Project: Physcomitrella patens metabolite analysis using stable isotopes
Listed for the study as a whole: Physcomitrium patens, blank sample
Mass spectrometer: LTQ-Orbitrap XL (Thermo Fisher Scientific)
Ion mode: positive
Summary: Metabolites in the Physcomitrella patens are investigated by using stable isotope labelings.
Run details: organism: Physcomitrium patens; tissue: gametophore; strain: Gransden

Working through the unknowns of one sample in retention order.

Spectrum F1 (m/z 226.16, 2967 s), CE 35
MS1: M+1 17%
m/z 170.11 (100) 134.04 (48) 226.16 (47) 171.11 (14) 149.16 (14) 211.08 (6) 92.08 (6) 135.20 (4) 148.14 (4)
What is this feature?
Tentative composition C16H20N+. This spectrum alone may not be enough to confirm it.

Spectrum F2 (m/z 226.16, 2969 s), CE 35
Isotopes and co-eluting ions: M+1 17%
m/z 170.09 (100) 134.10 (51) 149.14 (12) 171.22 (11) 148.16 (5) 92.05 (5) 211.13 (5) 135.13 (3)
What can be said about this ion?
Tentative composition C16H20N+. This spectrum alone may not be enough to confirm it.

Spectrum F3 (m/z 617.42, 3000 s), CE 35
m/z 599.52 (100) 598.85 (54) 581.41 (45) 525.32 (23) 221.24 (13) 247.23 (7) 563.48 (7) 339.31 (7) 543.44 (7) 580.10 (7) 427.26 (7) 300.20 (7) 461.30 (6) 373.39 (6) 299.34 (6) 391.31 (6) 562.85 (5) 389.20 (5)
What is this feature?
Tentative composition C40H57O5+. This spectrum alone may not be enough to confirm it.

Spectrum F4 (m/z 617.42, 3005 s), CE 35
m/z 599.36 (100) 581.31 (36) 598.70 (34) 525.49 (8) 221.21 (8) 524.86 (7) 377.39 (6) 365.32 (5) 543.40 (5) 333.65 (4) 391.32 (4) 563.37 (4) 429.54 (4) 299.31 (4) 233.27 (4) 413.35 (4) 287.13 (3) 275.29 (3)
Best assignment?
Tentative composition C40H57O5+. This spectrum alone may not be enough to confirm it.

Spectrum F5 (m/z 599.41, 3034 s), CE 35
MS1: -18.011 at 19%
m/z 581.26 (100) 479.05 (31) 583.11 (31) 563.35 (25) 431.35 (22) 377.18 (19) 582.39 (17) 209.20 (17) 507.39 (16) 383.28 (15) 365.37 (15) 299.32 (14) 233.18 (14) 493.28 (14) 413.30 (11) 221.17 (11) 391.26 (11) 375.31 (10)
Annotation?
Tentative composition C40H55O4+. This spectrum alone may not be enough to confirm it.

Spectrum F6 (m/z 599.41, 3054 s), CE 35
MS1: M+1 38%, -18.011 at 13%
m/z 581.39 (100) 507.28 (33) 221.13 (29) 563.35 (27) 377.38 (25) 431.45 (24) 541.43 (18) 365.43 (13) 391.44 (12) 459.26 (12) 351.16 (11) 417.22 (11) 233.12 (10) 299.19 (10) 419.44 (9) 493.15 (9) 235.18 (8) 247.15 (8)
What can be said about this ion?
Tentative composition C40H55O4+. This spectrum alone may not be enough to confirm it.

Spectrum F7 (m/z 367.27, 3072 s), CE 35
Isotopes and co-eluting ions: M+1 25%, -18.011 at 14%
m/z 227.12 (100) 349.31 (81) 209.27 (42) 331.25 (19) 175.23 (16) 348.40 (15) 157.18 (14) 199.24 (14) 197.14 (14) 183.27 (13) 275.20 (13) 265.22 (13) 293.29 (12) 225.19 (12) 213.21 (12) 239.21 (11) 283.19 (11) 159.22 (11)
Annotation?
Tentative composition C18H39O7+. This spectrum alone may not be enough to confirm it.

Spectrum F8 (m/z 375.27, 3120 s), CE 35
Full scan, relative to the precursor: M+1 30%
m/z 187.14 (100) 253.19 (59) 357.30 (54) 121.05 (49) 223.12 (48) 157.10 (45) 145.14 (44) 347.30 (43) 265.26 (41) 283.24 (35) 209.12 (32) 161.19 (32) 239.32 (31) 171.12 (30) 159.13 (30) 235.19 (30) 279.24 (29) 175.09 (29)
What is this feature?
Tentative composition C20H39O6+. This spectrum alone may not be enough to confirm it.

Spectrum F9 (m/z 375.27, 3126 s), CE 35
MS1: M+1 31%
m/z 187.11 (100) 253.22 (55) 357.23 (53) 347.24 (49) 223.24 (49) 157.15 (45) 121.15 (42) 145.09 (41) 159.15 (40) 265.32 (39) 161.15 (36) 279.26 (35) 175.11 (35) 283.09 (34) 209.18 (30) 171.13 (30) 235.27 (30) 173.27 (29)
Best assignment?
Tentative composition C20H39O6+. This spectrum alone may not be enough to confirm it.

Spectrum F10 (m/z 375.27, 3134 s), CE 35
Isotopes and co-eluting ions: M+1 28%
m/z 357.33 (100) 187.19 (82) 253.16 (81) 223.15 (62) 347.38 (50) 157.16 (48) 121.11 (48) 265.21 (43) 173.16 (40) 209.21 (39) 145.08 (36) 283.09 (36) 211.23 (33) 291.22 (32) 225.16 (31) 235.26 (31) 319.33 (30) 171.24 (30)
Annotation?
Tentative composition C20H39O6+. This spectrum alone may not be enough to confirm it.

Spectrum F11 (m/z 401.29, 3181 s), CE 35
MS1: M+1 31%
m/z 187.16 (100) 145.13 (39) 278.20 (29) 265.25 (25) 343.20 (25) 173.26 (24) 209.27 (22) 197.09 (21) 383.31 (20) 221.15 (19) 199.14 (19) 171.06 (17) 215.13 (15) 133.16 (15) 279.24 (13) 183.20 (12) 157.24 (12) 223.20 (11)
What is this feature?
Tentative composition C22H41O6+. This spectrum alone may not be enough to confirm it.

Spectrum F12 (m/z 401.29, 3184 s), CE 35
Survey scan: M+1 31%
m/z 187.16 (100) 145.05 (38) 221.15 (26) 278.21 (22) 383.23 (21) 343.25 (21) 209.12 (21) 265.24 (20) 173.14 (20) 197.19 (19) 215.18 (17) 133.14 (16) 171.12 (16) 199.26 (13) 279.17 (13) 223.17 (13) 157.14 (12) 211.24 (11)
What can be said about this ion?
Tentative composition C22H41O6+. This spectrum alone may not be enough to confirm it.

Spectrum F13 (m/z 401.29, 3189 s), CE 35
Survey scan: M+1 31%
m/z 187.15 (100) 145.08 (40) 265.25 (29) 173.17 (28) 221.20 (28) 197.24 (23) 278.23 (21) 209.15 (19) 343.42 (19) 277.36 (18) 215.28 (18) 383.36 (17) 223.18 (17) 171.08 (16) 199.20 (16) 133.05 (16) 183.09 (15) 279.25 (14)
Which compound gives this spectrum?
Tentative composition C22H41O6+. This spectrum alone may not be enough to confirm it.

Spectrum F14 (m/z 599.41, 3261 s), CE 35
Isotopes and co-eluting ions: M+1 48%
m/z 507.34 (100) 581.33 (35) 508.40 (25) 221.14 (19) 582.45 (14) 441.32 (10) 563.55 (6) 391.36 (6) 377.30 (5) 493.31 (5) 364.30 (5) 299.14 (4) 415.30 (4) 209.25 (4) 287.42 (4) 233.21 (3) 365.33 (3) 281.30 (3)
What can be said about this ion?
Tentative composition C40H55O4+. This spectrum alone may not be enough to confirm it.
